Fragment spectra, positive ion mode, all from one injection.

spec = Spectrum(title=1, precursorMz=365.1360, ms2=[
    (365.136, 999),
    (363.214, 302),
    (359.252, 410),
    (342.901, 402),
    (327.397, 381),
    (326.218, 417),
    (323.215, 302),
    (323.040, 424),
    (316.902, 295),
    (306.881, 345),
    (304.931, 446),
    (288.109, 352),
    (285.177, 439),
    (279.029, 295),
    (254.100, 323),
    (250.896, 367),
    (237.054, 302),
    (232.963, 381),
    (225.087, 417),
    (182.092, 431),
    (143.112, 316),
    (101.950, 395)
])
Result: Tentative composition C20H22NaO5+. This ion alone may not settle the call. Some main peaks are unassigned, so the spectrum may be mixed. RT = 4.7 min

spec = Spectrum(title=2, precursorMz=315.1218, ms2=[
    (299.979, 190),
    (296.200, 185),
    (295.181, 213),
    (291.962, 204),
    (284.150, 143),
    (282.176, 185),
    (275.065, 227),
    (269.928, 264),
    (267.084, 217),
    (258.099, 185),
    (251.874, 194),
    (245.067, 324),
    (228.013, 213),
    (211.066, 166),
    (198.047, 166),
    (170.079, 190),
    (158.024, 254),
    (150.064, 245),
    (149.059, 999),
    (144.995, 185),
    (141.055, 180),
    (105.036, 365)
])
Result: Tentatively Diethylene glycol dibenzoate, O=C(OCCOCCOC(=O)c1ccccc1)c1ccccc1 (C18H18O5, [M+H]+). Some main peaks are unassigned, so the spectrum may be mixed. RT = 4.8 min

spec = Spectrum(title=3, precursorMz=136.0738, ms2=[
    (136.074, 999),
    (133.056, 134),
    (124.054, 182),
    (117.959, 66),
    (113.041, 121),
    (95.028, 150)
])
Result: Tentative composition C6H11NNaO+. This scan alone may not settle the call. RT = 5.1 min

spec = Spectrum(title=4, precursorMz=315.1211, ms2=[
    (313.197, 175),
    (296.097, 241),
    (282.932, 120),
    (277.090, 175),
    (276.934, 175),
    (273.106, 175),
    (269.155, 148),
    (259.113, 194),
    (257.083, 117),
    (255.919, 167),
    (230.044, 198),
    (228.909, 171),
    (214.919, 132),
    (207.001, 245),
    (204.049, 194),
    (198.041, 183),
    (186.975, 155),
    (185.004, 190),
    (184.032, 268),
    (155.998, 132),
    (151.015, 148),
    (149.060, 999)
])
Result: Tentative composition C18H19O5+. This scan alone may not settle the call. Some main peaks are unassigned, so the spectrum may be mixed. RT = 5.1 min

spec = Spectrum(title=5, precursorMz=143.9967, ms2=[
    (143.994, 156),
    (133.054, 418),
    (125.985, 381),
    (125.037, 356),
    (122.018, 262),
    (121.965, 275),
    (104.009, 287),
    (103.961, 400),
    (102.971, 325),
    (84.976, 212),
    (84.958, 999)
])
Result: Reads as inorganic or metal-containing ion. This scan alone may not settle the call. RT = 4.9 min

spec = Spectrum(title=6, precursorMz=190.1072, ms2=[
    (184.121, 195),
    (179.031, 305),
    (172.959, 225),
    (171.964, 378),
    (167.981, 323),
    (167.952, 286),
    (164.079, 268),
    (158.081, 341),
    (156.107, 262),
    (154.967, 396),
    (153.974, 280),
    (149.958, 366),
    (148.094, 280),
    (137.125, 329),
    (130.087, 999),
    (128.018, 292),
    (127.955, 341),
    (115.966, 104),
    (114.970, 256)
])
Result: Precursor loses CH4O to 158.081, C2H4O2 to 130.087. RT = 4.8 min

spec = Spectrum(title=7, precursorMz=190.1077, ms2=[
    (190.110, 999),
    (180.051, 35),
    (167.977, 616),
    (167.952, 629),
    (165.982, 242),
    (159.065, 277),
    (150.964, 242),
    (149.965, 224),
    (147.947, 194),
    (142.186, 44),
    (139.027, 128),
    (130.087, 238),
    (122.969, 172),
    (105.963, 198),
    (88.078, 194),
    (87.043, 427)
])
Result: Precursor loses CH5N to 159.065, C2H4O2 to 130.087. Low-mass fragments fit 87.043 C4H7O2+. RT = 5.0 min

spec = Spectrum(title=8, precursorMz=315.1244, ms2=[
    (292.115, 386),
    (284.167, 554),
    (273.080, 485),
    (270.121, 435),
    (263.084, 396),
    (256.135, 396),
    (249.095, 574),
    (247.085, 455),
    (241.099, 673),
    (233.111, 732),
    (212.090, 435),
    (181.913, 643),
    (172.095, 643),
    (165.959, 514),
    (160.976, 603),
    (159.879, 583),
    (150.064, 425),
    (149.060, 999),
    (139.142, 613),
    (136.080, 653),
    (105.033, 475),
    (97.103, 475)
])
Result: Tentative composition C18H19O5+. This scan alone may not settle the call. Some main peaks are unassigned, so the spectrum may be mixed. RT = 5.2 min

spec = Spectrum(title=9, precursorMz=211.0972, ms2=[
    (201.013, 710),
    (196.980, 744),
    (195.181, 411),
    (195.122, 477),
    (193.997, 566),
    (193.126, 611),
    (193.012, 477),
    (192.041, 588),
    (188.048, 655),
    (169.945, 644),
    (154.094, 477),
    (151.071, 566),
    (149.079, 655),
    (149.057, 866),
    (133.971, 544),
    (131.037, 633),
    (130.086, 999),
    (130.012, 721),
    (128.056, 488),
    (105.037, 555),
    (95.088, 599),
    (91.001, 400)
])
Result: Tentative composition C11H15O4+. This scan alone may not settle the call. Some main peaks are unassigned, so the spectrum may be mixed. RT = 5.1 min

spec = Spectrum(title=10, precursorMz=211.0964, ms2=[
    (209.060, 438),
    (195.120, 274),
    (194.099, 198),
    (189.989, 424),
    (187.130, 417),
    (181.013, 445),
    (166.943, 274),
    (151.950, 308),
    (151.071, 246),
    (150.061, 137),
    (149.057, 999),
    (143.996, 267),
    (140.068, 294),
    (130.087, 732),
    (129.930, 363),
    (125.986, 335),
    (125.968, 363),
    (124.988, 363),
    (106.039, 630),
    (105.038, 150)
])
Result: Tentative composition C11H15O4+. This scan alone may not settle the call. Some main peaks are unassigned, so the spectrum may be mixed. RT = 4.8 min

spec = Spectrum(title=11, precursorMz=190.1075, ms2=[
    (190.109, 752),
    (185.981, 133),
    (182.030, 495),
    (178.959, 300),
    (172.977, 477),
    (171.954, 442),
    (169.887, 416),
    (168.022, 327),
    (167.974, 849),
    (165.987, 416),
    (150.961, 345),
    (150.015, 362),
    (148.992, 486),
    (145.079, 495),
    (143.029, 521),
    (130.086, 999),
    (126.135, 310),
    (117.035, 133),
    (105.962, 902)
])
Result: Tentative composition C8H16NO4+. This scan alone may not settle the call. Some main peaks are unassigned, so the spectrum may be mixed. RT = 4.8 min

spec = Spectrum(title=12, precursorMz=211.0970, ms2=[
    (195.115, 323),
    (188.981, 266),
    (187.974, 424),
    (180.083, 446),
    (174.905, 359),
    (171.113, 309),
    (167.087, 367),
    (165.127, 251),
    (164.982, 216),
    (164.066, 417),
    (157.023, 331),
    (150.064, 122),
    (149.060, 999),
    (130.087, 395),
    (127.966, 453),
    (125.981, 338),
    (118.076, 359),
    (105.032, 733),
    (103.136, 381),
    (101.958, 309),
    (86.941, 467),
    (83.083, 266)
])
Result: Tentative composition C11H15O4+. Some main peaks are unassigned, so the spectrum may be mixed. RT = 5.0 min

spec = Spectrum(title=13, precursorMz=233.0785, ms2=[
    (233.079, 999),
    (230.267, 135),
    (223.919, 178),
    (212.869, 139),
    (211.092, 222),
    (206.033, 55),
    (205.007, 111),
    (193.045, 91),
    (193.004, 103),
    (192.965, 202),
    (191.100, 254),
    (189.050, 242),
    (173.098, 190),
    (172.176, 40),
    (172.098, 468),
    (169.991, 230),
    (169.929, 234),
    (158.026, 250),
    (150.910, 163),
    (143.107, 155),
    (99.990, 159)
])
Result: Tentative composition C11H14NaO4+. This ion alone may not settle the call. Some main peaks are unassigned, so the spectrum may be mixed. RT = 5.2 min

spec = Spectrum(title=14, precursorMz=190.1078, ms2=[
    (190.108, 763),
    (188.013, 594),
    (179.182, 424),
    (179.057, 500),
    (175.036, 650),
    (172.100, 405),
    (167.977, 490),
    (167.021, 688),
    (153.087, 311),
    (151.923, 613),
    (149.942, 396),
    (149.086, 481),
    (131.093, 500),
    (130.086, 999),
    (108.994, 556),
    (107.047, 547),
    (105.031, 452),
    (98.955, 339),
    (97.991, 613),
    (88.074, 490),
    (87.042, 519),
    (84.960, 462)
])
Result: Tentative composition C8H16NO4+. Some main peaks are unassigned, so the spectrum may be mixed. RT = 5.1 min

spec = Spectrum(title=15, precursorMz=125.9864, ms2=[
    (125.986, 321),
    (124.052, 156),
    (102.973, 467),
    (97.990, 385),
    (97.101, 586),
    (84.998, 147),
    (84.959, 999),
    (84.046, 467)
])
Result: Precursor loses CO to 97.990. RT = 5.0 min

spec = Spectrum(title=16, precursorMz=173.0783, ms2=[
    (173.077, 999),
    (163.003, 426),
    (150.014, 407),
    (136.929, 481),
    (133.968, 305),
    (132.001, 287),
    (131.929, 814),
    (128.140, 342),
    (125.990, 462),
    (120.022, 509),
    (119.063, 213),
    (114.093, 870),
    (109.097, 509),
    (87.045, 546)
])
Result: The ion at 87.045 would be the monomer if this is a proton-bound dimer. RT = 5.0 min

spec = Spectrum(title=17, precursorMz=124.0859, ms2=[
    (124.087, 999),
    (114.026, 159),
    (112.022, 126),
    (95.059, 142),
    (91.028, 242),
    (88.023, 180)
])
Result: Tentative composition C6H10N3+. This scan alone may not settle the call. RT = 5.0 min

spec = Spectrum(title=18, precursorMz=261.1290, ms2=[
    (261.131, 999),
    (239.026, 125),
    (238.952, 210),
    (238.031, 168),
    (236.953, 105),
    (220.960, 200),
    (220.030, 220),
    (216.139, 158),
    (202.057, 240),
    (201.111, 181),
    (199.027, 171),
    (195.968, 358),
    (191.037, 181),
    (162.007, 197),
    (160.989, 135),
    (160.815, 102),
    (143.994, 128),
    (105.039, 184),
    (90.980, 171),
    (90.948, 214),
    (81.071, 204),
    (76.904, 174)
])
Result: Precursor loses C3H9N to 202.057. Low-mass fragments fit 81.071 C6H9+. RT = 5.2 min

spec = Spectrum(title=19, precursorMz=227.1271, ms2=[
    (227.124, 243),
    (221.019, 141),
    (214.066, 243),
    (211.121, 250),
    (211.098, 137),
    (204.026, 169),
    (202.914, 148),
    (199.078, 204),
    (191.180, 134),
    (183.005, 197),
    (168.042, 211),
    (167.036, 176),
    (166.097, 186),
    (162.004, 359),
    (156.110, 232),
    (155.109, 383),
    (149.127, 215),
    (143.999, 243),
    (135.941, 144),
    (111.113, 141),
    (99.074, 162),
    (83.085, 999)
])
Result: Tentative composition C12H19O4+. This scan alone may not settle the call. Some main peaks are unassigned, so the spectrum may be mixed. RT = 5.2 min

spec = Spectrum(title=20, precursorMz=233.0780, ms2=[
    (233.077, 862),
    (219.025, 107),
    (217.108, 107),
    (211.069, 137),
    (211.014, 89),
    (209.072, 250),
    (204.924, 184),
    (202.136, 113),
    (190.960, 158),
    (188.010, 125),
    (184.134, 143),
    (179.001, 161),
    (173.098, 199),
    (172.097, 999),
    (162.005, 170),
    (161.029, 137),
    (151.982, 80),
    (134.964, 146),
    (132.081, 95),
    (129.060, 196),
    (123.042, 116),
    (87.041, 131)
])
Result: Tentative composition C11H14NaO4+. This ion alone may not settle the call. Some main peaks are unassigned, so the spectrum may be mixed. RT = 4.7 min

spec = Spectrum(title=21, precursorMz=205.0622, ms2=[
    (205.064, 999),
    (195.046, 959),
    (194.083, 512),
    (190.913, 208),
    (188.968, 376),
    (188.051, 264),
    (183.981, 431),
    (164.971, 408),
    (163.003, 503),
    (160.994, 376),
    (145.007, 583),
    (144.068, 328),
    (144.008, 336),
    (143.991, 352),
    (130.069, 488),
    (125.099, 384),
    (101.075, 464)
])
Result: Tentative composition C13H10NaO+. This ion alone may not settle the call. Some main peaks are unassigned, so the spectrum may be mixed. RT = 5.1 min

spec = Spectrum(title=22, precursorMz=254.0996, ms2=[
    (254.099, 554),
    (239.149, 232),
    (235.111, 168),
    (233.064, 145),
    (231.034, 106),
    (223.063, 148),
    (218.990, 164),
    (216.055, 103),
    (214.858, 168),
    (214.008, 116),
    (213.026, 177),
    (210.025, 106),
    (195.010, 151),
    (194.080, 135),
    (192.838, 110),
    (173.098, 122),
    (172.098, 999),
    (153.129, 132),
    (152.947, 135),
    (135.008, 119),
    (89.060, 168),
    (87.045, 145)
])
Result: Tentative composition C10H17NNaO5+. RT = 5.0 min

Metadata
Sample origin: Homo sapiens
MS platform: maXis (Bruker Daltonics maXis series)
Preparation in this study: Stool swab extraction in 96-well plates; C18 reversed-phase LC-MS/MS, positive mode, maXis QTOF.
Material: human stool
Dataset: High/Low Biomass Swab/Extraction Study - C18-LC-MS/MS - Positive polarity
